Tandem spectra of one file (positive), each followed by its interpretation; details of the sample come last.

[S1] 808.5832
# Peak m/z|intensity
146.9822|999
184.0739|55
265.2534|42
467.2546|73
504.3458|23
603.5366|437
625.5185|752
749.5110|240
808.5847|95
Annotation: Ion C44H84NNaO8P+, likely [M+Na]+ of C44H84NO8P; structure open. Likely class: Glycerophospholipids. Confidence 0.70. RT 20.9 min.
Peak formulas, by exact mass: 808.5847: C44H84NNaO8P+ (precursor); 749.5110: C41H75NaO8P+; 603.5366: C39H71O4+; 467.2546: C23H41NaO6P+; 265.2534: C18H33O+; 146.9822: C2H5NaO4P+

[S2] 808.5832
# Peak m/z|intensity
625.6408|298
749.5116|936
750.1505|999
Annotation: Best ion formula, uncertain: C44H84NNaO8P+. Likely class: Glycerophospholipids. Confidence 0.54. RT 20.9 min.
Peak formulas, by exact mass: 749.5116: C41H75NaO8P+

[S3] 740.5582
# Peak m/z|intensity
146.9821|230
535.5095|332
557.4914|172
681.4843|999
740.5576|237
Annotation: Tentatively the lipid PC O-32:1 (C40H80NO7P, [M+Na]+). Confidence 0.55. RT 20.3 min.
Peak formulas, by exact mass: 740.5576: C40H80NNaO7P+ (precursor); 681.4843: C37H71NaO7P+; 557.4914: C35H66NaO3+; 146.9821: C2H5NaO4P+

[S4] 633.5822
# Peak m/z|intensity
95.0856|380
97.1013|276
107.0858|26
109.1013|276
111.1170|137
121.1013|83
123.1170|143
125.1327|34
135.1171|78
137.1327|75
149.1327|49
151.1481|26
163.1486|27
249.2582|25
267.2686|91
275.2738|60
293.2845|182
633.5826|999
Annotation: Best ion formula, uncertain: C41H77O4+. Confidence 0.81. RT 20.5 min.
Peak formulas, by exact mass: 633.5826: C41H77O4+ (precursor); 293.2845: C20H37O+; 275.2738: C20H35+; 267.2686: C18H35O+; 249.2582: C18H33+; 163.1486: C12H19+; 151.1481: C11H19+; 149.1327: C11H17+; 137.1327: C10H17+; 135.1171: C10H15+; 125.1327: C9H17+; 123.1170: C9H15+; 121.1013: C9H13+; 111.1170: C8H15+; 109.1013: C8H13+; 107.0858: C8H11+; 97.1013: C7H13+; 95.0856: C7H11+

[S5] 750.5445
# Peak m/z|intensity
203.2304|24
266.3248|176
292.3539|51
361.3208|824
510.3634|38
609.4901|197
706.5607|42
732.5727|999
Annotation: Best ion formula, uncertain: C43H77NO7P+. A better scan would help confirm this. Some main peaks are unassigned, so the spectrum may be mixed. RT 20.4 min.

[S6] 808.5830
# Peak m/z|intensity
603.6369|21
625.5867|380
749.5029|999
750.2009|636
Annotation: Best ion formula, uncertain: C44H84NNaO8P+. RT 20.8 min.

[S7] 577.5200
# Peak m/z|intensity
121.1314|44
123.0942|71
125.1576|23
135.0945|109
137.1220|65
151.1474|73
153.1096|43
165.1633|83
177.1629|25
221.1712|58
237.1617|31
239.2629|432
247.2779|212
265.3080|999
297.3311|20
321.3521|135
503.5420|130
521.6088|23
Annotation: Best ion formula, uncertain: C37H69O4+. A better scan would help confirm this. Some main peaks are unassigned, so the spectrum may be mixed. RT 21.0 min.

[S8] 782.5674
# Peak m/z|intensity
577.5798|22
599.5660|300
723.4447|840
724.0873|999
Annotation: The ion is C42H82NNaO8P+. A better scan would help confirm this. Some main peaks are unassigned, so the spectrum may be mixed. RT 20.7 min.

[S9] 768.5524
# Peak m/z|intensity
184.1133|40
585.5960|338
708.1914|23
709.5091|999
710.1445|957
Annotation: Best ion formula, uncertain: C41H80NNaO8P+. A better scan would help confirm this. RT 19.7 min.

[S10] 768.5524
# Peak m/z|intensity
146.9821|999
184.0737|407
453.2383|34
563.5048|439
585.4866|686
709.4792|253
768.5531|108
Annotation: Ion C41H80NNaO8P+, likely [M+Na]+ of C41H80NO8P; structure open. Likely class: Glycerophospholipids. Confidence 0.74. RT 19.7 min.
Peak formulas, by exact mass: 768.5531: C41H80NNaO8P+ (precursor); 709.4792: C38H71NaO8P+; 146.9821: C2H5NaO4P+

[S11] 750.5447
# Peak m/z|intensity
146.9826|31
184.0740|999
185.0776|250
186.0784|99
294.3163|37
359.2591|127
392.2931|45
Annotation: Best ion formula, uncertain: C43H77NO7P+. Likely class: Glycerophospholipids. Confidence 0.82. RT 21.0 min.
Peak formulas, by exact mass: 392.2931: C20H43NO4P+; 359.2591: C23H35O3+; 184.0740: C5H15NO4P+

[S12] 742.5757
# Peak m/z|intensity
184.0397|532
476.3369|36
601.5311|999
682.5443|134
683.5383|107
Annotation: Tentatively the lipid PC O-34:3 (C42H80NO7P, [M+H]+). A better scan would help confirm this. Confidence 0.69. RT 19.9 min.
Peak formulas, by exact mass: 683.5383: C40H76O6P+; 601.5311: C36H74O4P+; 184.0397: C11H6NO2+

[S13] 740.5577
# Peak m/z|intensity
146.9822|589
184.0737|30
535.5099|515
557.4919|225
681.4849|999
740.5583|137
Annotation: Tentatively the lipid PC O-32:1 (C40H80NO7P, [M+Na]+). Confidence 0.55. RT 20.1 min.
Peak formulas, by exact mass: 740.5583: C40H80NNaO7P+ (precursor); 681.4849: C37H71NaO7P+; 535.5099: C35H67O3+; 146.9822: C2H5NaO4P+

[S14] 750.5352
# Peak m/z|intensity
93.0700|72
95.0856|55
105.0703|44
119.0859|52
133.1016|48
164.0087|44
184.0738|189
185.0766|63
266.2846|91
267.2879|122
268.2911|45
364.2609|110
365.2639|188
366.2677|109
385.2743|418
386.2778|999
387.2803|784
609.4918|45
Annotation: Low-mass fragments fit 119.0859 C9H11+, 95.0856 C7H11+, 93.0700 C7H9+. RT 19.8 min.

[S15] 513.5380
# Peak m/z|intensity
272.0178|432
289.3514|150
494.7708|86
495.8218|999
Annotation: Reads as inorganic or metal-containing ion. A better scan would help confirm this. Confidence 0.78. RT 19.8 min.

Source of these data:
Source: Homo sapiens
MS platform: LTQ Orbitrap Velos
Run details: material: cells; treatment: viral protein M plasmid; strain: HEK293T; time: 48 h
Project: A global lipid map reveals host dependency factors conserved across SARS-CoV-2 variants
